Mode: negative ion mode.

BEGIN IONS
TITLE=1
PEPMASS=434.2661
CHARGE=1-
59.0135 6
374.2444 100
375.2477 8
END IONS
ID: Likely formula C21H33N3O3 ([M+CH3COO]-, ion C23H36N3O5-). Eluted at 1.2 min. CE 35.
Ranked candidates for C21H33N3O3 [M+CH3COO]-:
- 0.31 CC(C)(C)C(=O)Nc1cc(NC(=O)C(C)(C)C)cc(NC(=O)C(C)(C)C)c1
- 0.04 N-[3,5-bis(3-methylbutanoylamino)phenyl]-3-methylbutanamide, CC(C)CC(=O)Nc1cc(NC(=O)CC(C)C)cc(NC(=O)CC(C)C)c1
- 0.65 something else
Peak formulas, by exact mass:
- 374.2444 C21H32N3O3- loss of C2H4O2
- 59.0135 C2H3O2-

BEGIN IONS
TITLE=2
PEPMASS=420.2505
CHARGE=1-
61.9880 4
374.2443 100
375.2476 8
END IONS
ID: Tentative composition C22H34N3O5-. Likely class: Benzene and substituted derivatives. Eluted at 1.2 min. CE 35.
Peak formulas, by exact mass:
- 374.2443 C21H32N3O3- loss of CH2O2

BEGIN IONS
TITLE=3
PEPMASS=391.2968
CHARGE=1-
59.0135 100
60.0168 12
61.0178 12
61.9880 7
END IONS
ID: Tentative composition C21H41O6-. What was isolated is the M+2 isotope of that ion. Eluted at 1.2 min. CE 35.

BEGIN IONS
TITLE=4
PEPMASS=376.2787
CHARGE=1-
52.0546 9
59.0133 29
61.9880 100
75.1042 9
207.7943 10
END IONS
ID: Tentative composition C20H39O6-. What was isolated is the M+1 isotope of that ion. Eluted at 1.2 min. CE 35.

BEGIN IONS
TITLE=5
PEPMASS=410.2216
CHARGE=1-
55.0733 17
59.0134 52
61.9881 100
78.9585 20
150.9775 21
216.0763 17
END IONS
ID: Tentative composition C21H33ClN3O3-. Another ion of the same compound would help confirm this. Eluted at 1.2 min. CE 35.
Peak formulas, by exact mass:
- 216.0763 C11H10N3O2-
- 78.9585 CClO2-
- 59.0134 C2H3O2-

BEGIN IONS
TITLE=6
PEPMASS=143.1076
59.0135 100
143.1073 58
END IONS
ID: Likely formula C8H16O2 ([M-H]-, ion C8H15O2-). Eluted at 1.2 min. CE 35.
Ranked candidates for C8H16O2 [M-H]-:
- 0.25 Hexyl acetate, CCCCCCOC(C)=O
- 0.75 something else
Peak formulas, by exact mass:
- 143.1073 C8H15O2- precursor
- 59.0135 C2H3O2- loss of C6H12

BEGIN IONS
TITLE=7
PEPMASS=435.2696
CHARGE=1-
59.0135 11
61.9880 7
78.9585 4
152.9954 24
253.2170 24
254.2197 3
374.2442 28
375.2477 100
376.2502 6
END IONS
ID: Tentative composition C23H36N3O5-. What was isolated is the M+1 isotope of that ion. Eluted at 1.2 min. CE 35.

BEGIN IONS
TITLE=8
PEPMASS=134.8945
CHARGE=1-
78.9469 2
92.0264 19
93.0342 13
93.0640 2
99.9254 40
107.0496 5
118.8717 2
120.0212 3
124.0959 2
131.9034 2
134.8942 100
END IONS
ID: No annotation. Eluted at 1.2 min. CE 35.

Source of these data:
Sample origin: Vibrio cholerae
Mass spectrometer: Thermo Fusion Orbitrap
Strain: N16961 background
Material: bacterial cells
Method: hilic neg
Run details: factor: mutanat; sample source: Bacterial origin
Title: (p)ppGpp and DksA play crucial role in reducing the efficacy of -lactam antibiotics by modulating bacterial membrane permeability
